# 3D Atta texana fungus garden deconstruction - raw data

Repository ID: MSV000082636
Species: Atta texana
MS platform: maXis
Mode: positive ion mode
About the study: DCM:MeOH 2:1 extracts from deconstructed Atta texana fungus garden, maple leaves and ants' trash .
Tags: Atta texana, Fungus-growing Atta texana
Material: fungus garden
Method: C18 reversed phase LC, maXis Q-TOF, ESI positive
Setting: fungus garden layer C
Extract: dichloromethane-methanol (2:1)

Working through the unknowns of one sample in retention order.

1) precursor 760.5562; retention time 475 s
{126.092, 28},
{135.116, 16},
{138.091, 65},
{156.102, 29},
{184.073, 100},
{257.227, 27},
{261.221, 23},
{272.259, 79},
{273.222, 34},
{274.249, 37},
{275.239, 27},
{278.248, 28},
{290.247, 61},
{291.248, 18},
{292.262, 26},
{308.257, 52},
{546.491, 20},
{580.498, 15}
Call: Low-mass fragments fit 138.091 C8H12NO+, 135.116 C10H15+, 126.092 C7H12NO+.

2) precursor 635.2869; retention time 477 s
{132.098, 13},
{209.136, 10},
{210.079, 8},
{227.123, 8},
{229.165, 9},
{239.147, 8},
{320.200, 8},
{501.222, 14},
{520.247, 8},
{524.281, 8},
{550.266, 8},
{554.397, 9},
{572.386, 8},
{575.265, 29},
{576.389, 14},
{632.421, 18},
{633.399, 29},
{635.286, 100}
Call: Ion formula probably C37H39N4O6+. This scan alone may not settle the call.

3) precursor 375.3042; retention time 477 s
{157.102, 40} <C12H13+>,
{195.116, 42} <C15H15+>,
{196.123, 12},
{197.132, 16} <C15H17+>,
{207.117, 14} <C16H15+>,
{208.124, 21} <C16H16+•>,
{209.132, 49} <C16H17+>,
{210.138, 19},
{211.147, 22} <C16H19+>,
{221.135, 14},
{223.147, 41} <C17H19+>,
{234.139, 25},
{235.148, 56} <C18H19+>,
{236.154, 21},
{249.163, 98} <C19H21+>,
{250.170, 99} <C19H22+•>,
{251.178, 61} <C19H23+>,
{375.303, 100} <C28H39+ precursor>
Call: Ion formula probably C28H39+. This scan alone may not settle the call.

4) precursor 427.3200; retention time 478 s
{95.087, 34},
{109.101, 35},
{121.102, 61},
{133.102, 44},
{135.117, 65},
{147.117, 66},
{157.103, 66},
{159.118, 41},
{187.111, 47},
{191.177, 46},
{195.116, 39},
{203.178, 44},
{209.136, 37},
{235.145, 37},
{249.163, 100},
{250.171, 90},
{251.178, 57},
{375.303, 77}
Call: Ion formula C28H43O3+; adduct and structure open. This scan alone may not settle the call.

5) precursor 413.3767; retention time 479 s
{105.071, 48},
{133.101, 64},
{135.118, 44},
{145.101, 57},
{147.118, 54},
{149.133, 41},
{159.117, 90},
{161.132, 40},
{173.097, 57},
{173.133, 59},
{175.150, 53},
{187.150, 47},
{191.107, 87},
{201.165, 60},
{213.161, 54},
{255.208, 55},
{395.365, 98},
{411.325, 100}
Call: Ion formula probably C29H49O+.

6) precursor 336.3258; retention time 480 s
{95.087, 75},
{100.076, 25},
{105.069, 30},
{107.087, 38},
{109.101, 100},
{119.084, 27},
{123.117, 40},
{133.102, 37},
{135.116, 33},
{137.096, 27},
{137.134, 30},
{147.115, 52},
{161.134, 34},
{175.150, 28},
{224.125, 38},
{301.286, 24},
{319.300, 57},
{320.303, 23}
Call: Ion formula C22H42NO+; adduct and structure open. This scan alone may not settle the call.

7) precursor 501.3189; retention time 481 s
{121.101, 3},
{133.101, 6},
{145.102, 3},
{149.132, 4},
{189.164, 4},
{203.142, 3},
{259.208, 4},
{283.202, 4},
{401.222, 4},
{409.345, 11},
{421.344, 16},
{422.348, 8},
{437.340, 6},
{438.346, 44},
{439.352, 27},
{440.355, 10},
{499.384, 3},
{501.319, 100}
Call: Low-mass fragments fit 149.132 C11H17+, 133.101 C10H13+, 121.101 C9H13+.

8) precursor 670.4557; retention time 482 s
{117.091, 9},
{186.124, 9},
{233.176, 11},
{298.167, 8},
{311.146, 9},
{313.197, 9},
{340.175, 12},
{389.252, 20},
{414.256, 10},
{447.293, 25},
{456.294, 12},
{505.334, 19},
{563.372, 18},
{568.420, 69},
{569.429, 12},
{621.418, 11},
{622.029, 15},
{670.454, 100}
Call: Low-mass fragments fit 117.091 C6H13O2+.

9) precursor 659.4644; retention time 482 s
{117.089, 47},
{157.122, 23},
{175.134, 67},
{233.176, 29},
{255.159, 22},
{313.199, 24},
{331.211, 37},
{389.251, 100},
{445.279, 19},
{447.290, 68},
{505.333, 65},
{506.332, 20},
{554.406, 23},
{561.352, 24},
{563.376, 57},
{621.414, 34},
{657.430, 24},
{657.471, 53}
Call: Low-mass fragments fit 157.122 C9H17O2+.

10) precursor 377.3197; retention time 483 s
{107.087, 7},
{142.078, 6},
{143.087, 4},
{149.132, 11} <C11H17+>,
{155.085, 3},
{157.101, 100} <C12H13+>,
{158.104, 11},
{159.117, 45} <C12H15+>,
{160.121, 5},
{171.116, 6} <C13H15+>,
{183.116, 4},
{197.131, 6},
{199.146, 3},
{211.147, 5} <C16H19+>,
{223.147, 3},
{251.183, 7},
{375.304, 3},
{377.320, 46} <C28H41+ precursor>
Call: Ion formula probably C28H41+.

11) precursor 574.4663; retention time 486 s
{109.063, 7},
{113.060, 8} <C6H9O2+>,
{136.075, 34} <C8H10NO+>,
{137.060, 32} <C8H9O2+>,
{142.087, 29} <C7H12NO2+>,
{154.086, 100} <C8H12NO2+>,
{155.072, 18} <C11H9N+•>,
{172.097, 71} <C8H14NO3+>,
{190.107, 49} <C8H16NO4+>,
{208.119, 18} <C8H18NO5+>,
{384.384, 7} <C24H50NO2+>,
{461.300, 7},
{520.445, 8},
{535.338, 23},
{538.444, 33} <C32H60NO5+>,
{539.450, 11},
{556.455, 53} <C32H62NO6+>,
{557.459, 30}
Call: Ion formula probably C32H64NO7+.

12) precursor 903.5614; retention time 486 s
{445.369, 7} <C29H49O3+>,
{503.243, 11},
{521.247, 9},
{537.249, 28} <C32H33N4O4+>,
{538.258, 37} <C34H36NO5+>,
{539.260, 16},
{565.246, 38} <C33H33N4O5+>,
{566.243, 11} <C34H34N2O6+•>,
{581.278, 15} <C34H37N4O5+>,
{606.249, 7} <C37H36NO7+>,
{607.252, 18} <C35H35N4O6+>,
{624.258, 12} <C35H36N4O7+•>,
{625.269, 100},
{626.266, 44},
{627.270, 12},
{885.554, 16} <C55H73N4O6+>,
{886.555, 11} <C55H74N4O6+•>,
{903.565, 58} <C55H75N4O7+ precursor>
Call: Ion formula probably C55H75N4O7+. Another ion of the same compound would help confirm this.

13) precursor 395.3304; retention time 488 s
{143.086, 28} <C11H11+>,
{145.101, 24} <C11H13+>,
{157.100, 48} <C12H13+>,
{159.117, 32} <C12H15+>,
{169.101, 30} <C13H13+>,
{171.117, 46} <C13H15+>,
{183.117, 44} <C14H15+>,
{185.131, 44} <C14H17+>,
{197.134, 39},
{199.148, 56} <C15H19+>,
{211.146, 100},
{213.163, 60} <C16H21+>,
{223.148, 42} <C17H19+>,
{225.164, 31} <C17H21+>,
{237.164, 31} <C18H21+>,
{251.178, 55} <C19H23+>,
{253.193, 46},
{293.224, 27}
Call: Ion formula C28H43O+; adduct and structure open.
Candidates, with the chance of each: Cerevisterol, CC(C)C(C)C=CC(C)C1CCC2C3=CC(O)C4(O)CC(O)CCC4(C)C3CCC21C as [M+H-2H2O]+, p=17% | ergosta-5,7,22,24(28)-tetraen-3beta-ol, C=C(C=CC(C)C1CCC2C3=CC=C4CC(O)CCC4(C)C3CCC21C)C(C)C as [M+H]+, p=14% | 2beta,3beta,12alpha-trihydroxyergosta-7,22-diene, CC(C)C(C)C=CC(C)C1CCC2C3=CCC4CC(O)C(O)CC4(C)C3CC(O)C21C as [M+H-2H2O]+, p=6% | other, p=63%

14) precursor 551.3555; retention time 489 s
{121.065, 7} <C8H9O+>,
{139.076, 18} <C8H11O2+>,
{163.076, 7} <C10H11O2+>,
{165.090, 6} <C10H13O2+>,
{167.069, 24} <C9H11O3+>,
{183.064, 10} <C7H12NaO4+>,
{185.081, 70} <C9H13O4+>,
{186.085, 14},
{379.209, 13} <C19H32NaO6+>,
{429.368, 12} <C27H50NaO2+>,
{439.227, 16},
{443.387, 10},
{447.382, 12},
{491.333, 24} <C27H48NaO6+>,
{492.339, 7},
{548.385, 6},
{549.347, 13},
{551.356, 100} <C29H52NaO8+ precursor>
Call: Likely formula C29H52O8 ([M+Na]+, ion C29H52NaO8+).

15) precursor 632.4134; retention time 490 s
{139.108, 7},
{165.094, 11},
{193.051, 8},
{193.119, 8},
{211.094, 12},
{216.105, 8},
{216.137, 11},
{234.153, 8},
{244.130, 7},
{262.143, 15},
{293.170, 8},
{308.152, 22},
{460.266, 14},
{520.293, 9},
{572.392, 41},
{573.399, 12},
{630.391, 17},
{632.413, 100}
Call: Ion formula probably C36H58NO8+. This scan alone may not settle the call.

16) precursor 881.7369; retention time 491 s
{415.175, 8},
{416.181, 4},
{441.371, 100} <C30H49O2+>,
{442.374, 26},
{443.378, 3},
{471.239, 5},
{472.244, 4},
{527.298, 7}
Call: Ion formula probably C60H97O4+.

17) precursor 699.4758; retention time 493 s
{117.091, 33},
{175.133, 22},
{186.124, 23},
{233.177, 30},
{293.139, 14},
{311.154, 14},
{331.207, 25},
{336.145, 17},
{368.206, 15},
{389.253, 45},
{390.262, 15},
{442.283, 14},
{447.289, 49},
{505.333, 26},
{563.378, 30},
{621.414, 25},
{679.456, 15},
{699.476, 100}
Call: Low-mass fragments fit 117.091 C6H13O2+.

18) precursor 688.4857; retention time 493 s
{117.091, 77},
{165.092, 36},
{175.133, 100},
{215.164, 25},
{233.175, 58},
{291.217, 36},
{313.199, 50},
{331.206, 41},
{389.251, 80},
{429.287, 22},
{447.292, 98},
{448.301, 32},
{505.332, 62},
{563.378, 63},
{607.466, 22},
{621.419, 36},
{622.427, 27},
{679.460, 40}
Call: Low-mass fragments fit 165.092 C10H13O2+, 117.091 C6H13O2+.

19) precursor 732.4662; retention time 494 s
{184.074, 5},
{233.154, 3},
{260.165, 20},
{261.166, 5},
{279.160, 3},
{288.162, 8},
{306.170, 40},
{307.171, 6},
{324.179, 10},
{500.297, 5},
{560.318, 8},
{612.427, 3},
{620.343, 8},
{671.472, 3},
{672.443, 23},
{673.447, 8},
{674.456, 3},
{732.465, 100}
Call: Neutral losses: C2H4O2 to 672.443.

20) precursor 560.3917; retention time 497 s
{153.091, 5} <C9H13O2+>,
{177.088, 11} <C9H14NaO2+>,
{181.123, 7} <C11H17O2+>,
{197.083, 4} <C13H11NO+•>,
{199.098, 7} <C11H14NNaO+•>,
{208.131, 6} <C10H19NNaO2+>,
{236.128, 14} <C13H18NO3+>,
{276.122, 5} <C15H18NO4+>,
{336.144, 8},
{388.246, 4} <C21H35NNaO4+>,
{446.252, 6} <C23H37NNaO6+>,
{448.267, 40} <C23H39NNaO6+>,
{449.270, 7},
{500.372, 5},
{521.361, 18},
{522.359, 6},
{558.373, 7},
{560.391, 100} <C31H55NNaO6+ precursor>
Call: Likely formula C31H55NO6 ([M+Na]+, ion C31H55NNaO6+). This scan alone may not settle the call.

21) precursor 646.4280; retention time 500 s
{216.138, 9} <C14H18NO+>,
{218.152, 3} <C12H21NNaO+>,
{234.149, 13} <C14H20NO2+>,
{235.134, 4},
{235.151, 4},
{244.134, 5} <C15H18NO2+>,
{262.142, 10},
{280.154, 29} <C15H22NO4+>,
{281.158, 4},
{298.164, 6} <C15H24NO5+>,
{414.261, 8} <C23H37NNaO4+>,
{474.283, 22} <C25H41NNaO6+>,
{475.287, 5},
{526.386, 6},
{534.305, 9} <C27H45NNaO8+>,
{586.408, 33} <C33H57NNaO6+>,
{587.411, 11},
{646.428, 100} <C35H61NNaO8+ precursor>
Call: Likely formula C35H61NO8 ([M+Na]+, ion C35H61NNaO8+).

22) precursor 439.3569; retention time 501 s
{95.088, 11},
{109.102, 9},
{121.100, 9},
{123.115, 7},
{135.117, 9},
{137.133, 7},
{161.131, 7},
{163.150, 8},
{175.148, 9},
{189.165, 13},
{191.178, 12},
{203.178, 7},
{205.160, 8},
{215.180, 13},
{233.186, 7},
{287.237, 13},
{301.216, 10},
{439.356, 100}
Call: Ion formula C30H47O2+; adduct and structure open.

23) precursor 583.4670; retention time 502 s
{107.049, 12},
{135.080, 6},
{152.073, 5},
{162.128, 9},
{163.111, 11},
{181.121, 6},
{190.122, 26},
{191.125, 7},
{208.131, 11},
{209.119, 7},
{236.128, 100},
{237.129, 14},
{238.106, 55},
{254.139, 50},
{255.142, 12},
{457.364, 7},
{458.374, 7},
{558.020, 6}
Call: Low-mass fragments fit 162.128 C11H16N+, 107.049 C7H7O+.

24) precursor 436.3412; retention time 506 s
{107.087, 5},
{121.100, 12},
{133.103, 6},
{135.118, 7},
{147.116, 7} <C11H15+>,
{149.023, 100} <C8H5O3+>,
{149.063, 9},
{149.134, 8},
{150.028, 18},
{159.116, 8} <C12H15+>,
{169.084, 6},
{173.096, 9} <C12H13O+>,
{203.177, 8},
{221.156, 5},
{233.155, 5},
{325.079, 5},
{335.083, 7},
{421.349, 8}
Call: Ion formula probably C26H46NO4+.

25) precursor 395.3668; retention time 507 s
{95.087, 15},
{105.070, 23} <C8H9+>,
{109.102, 22} <C8H13+>,
{119.084, 14},
{131.086, 29} <C10H11+>,
{133.101, 32} <C10H13+>,
{135.116, 14} <C10H15+>,
{145.101, 100} <C11H13+>,
{147.116, 47} <C11H15+>,
{157.101, 26} <C12H13+>,
{159.116, 82} <C12H15+>,
{161.133, 14} <C12H17+>,
{173.132, 33} <C13H17+>,
{185.130, 17},
{199.147, 27} <C15H19+>,
{213.165, 26} <C16H21+>,
{241.197, 13},
{395.367, 57} <C29H47+ precursor>
Call: Ion formula probably C29H47+. Class: Steroids and steroid derivatives.
Candidates, with the chance of each: Ikshusterol, CCC(CCC(C)C1CCC2C3C(O)C=C4CC(O)CCC4(C)C3CCC12C)C(C)C as [M+H-2H2O]+, p=19% | Stigmast-4-ene-3,6-diol, CCC(CCC(C)C1CCC2C3CC(O)C4=CC(O)CCC4(C)C3CCC12C)C(C)C as [M+H-2H2O]+, p=4% | CCC(CCC(C)C1CCC2C3C=CC4=CC=CCC4(C)C3CCC12C)C(C)C as [M+H]+, p=4% | other, p=73%
